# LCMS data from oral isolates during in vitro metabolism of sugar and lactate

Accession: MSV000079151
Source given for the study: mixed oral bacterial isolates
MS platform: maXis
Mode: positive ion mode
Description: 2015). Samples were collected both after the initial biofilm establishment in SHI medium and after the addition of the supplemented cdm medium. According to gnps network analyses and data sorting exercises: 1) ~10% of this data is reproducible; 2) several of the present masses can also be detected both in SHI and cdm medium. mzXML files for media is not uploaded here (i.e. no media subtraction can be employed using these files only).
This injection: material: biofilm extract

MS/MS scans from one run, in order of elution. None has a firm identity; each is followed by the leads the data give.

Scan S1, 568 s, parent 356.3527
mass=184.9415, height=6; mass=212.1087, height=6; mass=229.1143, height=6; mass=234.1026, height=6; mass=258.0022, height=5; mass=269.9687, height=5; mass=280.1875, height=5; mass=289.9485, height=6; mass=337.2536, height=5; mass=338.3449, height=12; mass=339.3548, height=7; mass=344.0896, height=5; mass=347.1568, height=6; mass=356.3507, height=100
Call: Tentative composition C22H46NO2+. A better scan would help confirm this.

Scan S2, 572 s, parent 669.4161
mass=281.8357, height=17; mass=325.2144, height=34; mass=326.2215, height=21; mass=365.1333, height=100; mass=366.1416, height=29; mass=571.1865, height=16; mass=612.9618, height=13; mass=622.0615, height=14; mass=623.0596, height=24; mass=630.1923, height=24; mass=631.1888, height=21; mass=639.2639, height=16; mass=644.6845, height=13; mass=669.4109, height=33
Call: Tentative composition C34H62NaO11+. This ion alone may not settle the call.

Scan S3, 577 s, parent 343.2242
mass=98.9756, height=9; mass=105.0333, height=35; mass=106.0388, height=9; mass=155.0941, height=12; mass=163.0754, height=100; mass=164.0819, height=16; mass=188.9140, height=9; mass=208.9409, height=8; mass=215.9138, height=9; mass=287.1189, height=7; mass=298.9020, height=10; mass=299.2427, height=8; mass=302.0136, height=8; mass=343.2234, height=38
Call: Tentatively Grindelic acid, CC1=CCC2C(C)(C)CCCC2(C)C12CCC(C)(CC(=O)O)O2 (C20H32O3, [M+Na]+). A better scan would help confirm this.
Ranked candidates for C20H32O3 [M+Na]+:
56% Grindelic acid, CC1=CCC2C(C)(C)CCCC2(C)C12CCC(C)(CC(=O)O)O2
44% not listed
Assigned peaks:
343.2234 = precursor
163.0754 = C10H11O2+
105.0333 = C7H5O+

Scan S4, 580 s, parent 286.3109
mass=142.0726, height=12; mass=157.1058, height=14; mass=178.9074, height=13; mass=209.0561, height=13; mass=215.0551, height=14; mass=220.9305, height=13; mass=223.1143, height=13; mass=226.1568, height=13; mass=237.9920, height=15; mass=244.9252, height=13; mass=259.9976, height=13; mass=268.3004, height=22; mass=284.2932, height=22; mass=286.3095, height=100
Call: Tentative composition C18H40NO+. Some main peaks are unassigned, so the spectrum may be mixed.

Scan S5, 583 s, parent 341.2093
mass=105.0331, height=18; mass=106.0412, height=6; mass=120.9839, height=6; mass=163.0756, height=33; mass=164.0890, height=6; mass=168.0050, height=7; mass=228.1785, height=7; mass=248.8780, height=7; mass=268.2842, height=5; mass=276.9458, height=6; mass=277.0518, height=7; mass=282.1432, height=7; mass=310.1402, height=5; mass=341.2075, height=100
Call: Tentative composition C22H29O3+. A better scan would help confirm this.

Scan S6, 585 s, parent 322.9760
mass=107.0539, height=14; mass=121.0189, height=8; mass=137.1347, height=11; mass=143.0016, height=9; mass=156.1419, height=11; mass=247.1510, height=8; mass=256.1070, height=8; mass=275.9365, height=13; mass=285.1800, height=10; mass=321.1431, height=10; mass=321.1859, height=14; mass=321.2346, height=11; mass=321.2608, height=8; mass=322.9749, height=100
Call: Tentative composition C14H8N2NaS3+. This ion alone may not settle the call.

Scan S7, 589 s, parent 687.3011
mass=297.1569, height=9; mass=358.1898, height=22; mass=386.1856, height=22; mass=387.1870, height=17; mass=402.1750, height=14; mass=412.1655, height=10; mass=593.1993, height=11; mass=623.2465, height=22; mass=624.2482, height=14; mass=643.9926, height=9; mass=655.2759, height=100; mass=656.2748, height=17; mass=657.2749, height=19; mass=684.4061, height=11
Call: Mass differences fit CH4O to 655.2759.

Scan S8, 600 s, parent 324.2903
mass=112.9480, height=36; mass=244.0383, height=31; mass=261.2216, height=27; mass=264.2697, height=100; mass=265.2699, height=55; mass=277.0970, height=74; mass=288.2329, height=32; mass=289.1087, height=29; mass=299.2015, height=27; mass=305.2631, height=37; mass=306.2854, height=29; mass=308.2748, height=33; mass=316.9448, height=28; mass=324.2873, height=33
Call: Tentative composition C20H38NO2+. Some main peaks are unassigned, so the spectrum may be mixed.

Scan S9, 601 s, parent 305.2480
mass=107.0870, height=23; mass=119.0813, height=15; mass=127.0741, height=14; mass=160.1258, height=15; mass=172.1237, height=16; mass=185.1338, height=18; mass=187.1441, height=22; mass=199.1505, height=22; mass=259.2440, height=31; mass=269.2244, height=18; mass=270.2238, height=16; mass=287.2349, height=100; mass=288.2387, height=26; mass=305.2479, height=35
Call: Ion formula C20H33O2+; adduct and structure open. Some main peaks are unassigned, so the spectrum may be mixed.

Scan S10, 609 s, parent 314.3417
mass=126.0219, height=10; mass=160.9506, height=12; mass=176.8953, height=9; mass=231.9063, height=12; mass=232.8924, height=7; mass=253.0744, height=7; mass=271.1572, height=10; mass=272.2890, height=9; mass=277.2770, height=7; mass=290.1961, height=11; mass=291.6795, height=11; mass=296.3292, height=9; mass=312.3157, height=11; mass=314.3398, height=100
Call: Tentative composition C20H44NO+. A better scan would help confirm this.

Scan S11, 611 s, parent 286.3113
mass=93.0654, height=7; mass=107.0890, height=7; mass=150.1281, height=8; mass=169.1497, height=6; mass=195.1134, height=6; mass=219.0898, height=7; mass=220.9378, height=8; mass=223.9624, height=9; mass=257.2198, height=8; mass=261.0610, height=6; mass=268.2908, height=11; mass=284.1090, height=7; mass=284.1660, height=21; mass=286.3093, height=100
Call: Tentative composition C18H40NO+. A better scan would help confirm this.

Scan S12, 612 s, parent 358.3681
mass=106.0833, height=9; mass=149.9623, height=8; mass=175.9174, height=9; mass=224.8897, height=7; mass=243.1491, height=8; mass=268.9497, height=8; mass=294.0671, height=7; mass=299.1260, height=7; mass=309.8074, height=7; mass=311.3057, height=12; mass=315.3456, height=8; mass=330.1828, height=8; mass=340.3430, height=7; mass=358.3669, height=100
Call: Tentative composition C22H48NO2+. A better scan would help confirm this.

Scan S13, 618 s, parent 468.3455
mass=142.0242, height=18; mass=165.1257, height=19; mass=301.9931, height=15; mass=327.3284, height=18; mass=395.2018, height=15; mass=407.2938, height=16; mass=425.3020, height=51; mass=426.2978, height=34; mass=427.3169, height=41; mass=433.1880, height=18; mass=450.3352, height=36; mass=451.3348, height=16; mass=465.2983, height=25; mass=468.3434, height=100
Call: Ion formula C23H51NO6P+; adduct and structure open. A better scan would help confirm this.

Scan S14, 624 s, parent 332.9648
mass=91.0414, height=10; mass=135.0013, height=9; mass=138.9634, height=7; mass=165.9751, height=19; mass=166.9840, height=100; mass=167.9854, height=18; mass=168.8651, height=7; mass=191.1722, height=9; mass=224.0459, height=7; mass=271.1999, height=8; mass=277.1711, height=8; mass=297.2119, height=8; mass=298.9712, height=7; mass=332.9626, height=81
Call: Likely inorganic or metal-containing ion. A better scan would help confirm this.

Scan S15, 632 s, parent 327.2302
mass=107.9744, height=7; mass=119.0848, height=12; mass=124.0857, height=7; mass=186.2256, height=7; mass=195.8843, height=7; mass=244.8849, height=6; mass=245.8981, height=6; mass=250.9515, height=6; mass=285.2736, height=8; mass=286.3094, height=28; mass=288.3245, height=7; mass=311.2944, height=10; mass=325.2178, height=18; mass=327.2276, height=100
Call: Ion formula C20H32NaO2+; adduct and structure open. This ion alone may not settle the call.

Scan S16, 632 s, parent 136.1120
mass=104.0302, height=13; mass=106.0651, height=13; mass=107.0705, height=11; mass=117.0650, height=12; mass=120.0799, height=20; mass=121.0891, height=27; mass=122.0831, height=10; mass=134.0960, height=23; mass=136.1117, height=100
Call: Ion formula C9H14N+; adduct and structure open.

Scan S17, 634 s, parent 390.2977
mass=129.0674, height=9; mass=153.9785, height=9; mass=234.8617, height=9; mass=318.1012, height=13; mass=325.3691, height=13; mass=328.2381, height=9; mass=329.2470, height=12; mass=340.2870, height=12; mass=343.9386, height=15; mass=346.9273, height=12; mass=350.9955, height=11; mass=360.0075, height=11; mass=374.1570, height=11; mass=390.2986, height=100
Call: Tentative composition C22H41NNaO3+. This ion alone may not settle the call.

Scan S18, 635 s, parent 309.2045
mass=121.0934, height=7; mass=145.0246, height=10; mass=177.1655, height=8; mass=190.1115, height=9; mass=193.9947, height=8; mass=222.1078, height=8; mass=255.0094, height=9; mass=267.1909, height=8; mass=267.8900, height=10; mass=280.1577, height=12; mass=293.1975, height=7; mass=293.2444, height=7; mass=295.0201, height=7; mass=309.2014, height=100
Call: Tentative composition C16H30NaO4+. A better scan would help confirm this.

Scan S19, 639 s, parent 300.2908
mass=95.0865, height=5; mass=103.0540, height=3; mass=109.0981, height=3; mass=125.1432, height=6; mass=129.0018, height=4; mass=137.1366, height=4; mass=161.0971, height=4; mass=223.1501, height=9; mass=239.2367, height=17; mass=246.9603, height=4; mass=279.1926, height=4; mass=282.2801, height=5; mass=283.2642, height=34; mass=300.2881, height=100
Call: Tentatively Palmitoylethanolamide, CCCCCCCCCCCCCCCC(=O)NCCO or a related isomer (C18H37NO2, [M+H]+).
Ranked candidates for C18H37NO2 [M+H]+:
56% Palmitoylethanolamide, CCCCCCCCCCCCCCCC(=O)NCCO
4% 2-aminoethyl hexadecanoate, CCCCCCCCCCCCCCCC(=O)OCCN
40% not listed
Assigned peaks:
300.2881 = precursor
283.2642 = C18H35O2+ loss of NH3
282.2801 = C18H36NO+ loss of H2O
239.2367 = C16H31O+ loss of C2H7NO
95.0865 = C7H11+

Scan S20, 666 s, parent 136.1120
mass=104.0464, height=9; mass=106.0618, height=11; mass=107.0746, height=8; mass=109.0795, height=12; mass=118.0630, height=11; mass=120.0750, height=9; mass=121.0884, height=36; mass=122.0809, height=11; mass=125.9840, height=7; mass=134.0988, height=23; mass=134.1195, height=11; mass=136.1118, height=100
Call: Tentative composition C9H14N+.

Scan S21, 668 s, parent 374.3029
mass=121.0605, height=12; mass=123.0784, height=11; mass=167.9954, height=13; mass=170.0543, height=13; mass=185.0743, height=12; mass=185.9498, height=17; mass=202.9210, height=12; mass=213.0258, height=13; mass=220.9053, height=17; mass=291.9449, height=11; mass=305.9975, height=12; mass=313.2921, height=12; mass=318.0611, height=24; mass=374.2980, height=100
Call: Tentative composition C22H41NNaO2+. This ion alone may not settle the call. Some main peaks are unassigned, so the spectrum may be mixed.

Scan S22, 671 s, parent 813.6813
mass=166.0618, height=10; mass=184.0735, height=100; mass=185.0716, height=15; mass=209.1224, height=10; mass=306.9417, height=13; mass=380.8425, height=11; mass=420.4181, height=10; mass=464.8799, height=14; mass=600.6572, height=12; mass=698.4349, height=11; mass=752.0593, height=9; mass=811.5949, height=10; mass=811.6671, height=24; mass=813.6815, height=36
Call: Tentatively the lipid SM 42:3;O2 (C47H91N2O6P, [M+H]+). The selected precursor is its M+2 isotope peak.

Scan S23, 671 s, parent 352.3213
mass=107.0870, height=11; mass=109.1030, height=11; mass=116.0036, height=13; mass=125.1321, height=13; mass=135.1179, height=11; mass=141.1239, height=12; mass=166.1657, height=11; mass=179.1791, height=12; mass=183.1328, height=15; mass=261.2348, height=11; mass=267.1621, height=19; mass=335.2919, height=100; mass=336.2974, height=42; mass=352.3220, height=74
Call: Tentative composition C22H42NO2+.

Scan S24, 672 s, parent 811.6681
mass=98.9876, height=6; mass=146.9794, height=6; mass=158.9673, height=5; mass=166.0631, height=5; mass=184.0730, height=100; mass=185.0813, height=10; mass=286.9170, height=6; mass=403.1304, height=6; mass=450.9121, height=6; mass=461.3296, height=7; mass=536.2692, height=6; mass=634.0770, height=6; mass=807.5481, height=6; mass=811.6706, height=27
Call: Likely formula C47H91N2O6P ([M+H]+, ion C47H92N2O6P+). Likely class: Sphingolipids.
Assigned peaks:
811.6706 = precursor
184.0730 = C5H15NO4P+

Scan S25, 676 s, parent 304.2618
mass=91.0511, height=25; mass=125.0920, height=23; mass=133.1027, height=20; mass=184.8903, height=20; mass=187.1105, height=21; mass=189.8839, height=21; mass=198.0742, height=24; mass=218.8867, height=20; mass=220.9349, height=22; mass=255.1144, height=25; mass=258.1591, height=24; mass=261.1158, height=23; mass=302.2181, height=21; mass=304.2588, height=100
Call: Ion formula C18H35NNaO+; adduct and structure open. This ion alone may not settle the call. Some main peaks are unassigned, so the spectrum may be mixed.

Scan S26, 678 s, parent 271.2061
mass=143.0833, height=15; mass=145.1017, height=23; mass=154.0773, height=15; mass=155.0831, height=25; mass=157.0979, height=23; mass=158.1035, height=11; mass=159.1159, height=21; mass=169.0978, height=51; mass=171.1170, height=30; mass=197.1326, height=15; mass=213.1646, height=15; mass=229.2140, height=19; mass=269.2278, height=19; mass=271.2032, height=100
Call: Ion formula C19H27O+; adduct and structure open. A better scan would help confirm this.

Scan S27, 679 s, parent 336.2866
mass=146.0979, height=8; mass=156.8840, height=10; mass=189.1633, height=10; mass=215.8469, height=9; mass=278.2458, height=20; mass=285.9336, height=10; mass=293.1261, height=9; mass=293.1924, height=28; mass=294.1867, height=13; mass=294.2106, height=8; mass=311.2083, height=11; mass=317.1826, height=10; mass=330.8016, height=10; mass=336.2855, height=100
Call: Tentative composition C19H39NNaO2+. This ion alone may not settle the call.

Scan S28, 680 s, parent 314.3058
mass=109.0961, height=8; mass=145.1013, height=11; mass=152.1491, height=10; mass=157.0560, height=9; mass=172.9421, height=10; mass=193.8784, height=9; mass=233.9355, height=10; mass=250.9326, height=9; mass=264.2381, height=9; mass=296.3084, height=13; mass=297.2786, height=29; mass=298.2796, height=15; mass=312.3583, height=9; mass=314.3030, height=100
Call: Tentative composition C19H40NO2+.

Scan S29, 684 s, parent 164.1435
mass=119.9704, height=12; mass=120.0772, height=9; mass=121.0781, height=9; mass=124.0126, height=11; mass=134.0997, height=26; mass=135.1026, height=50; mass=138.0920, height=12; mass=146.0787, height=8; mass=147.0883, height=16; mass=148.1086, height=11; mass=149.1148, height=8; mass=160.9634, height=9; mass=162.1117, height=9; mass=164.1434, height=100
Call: Likely formula C11H17N ([M+H]+, ion C11H18N+).
